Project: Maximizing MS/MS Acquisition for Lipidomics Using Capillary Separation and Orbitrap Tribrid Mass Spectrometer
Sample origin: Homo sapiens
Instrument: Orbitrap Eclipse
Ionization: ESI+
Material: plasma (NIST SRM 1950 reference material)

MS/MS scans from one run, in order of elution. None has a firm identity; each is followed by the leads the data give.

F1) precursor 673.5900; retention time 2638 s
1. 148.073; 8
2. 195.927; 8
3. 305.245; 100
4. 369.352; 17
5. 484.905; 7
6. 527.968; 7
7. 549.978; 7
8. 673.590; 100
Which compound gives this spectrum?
Ion formula C45H78NaO2+; adduct and structure open. Another ion of the same compound would help confirm this.

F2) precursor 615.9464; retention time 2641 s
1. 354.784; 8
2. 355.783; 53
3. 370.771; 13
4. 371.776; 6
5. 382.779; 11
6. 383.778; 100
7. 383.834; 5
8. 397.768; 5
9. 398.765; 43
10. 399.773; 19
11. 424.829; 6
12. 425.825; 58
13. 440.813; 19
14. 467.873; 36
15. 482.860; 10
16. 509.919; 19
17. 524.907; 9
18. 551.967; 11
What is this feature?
Reads as inorganic or metal-containing ion.

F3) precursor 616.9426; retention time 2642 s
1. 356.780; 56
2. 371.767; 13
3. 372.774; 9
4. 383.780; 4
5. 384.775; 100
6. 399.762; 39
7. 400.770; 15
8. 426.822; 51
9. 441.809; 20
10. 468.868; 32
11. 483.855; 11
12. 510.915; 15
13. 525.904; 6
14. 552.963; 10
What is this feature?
Reads as inorganic or metal-containing ion.

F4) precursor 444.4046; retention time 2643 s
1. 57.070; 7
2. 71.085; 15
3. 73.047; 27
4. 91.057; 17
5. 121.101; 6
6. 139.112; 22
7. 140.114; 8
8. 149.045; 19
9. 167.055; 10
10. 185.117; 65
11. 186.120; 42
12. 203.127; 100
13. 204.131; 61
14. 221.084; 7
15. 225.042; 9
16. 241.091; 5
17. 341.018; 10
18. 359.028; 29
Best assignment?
Ion C26H54NO4+, likely [M+NH4]+ of C26H50O4; structure open. Some main peaks are unassigned, so the spectrum may be mixed.

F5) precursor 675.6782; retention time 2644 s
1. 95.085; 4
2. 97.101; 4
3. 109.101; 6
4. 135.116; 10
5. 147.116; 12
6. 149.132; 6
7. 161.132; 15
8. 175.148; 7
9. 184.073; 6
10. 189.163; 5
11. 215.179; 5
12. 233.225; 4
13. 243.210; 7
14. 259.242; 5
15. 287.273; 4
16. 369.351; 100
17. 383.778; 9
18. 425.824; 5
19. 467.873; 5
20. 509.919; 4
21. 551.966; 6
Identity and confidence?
Ranked ion formulas (unconfirmed): C44H87N2O2+ (score 0.15, explains 79%); C49H87+ (score 0.13, explains 79%). Low-mass fragments fit 161.132 C12H17+, 149.132 C11H17+, 147.116 C11H15+, 135.116 C10H15+, 109.101 C8H13+.

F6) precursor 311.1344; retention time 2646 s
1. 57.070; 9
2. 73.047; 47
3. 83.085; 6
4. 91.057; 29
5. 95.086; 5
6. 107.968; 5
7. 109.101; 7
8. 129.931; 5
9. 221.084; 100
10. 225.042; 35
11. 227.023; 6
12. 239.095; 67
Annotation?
Reads as siloxane background ion.

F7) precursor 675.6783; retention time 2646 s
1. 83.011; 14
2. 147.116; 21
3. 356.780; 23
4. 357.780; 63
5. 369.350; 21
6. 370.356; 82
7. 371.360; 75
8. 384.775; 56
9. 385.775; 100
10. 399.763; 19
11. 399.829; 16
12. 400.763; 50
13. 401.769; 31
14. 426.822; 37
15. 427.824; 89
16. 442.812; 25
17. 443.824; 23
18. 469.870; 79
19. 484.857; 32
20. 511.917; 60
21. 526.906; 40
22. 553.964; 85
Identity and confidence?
Reads as inorganic or metal-containing ion.

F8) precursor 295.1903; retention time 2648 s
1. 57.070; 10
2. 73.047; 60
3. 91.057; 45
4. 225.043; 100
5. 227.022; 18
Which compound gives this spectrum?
Reads as siloxane background ion.
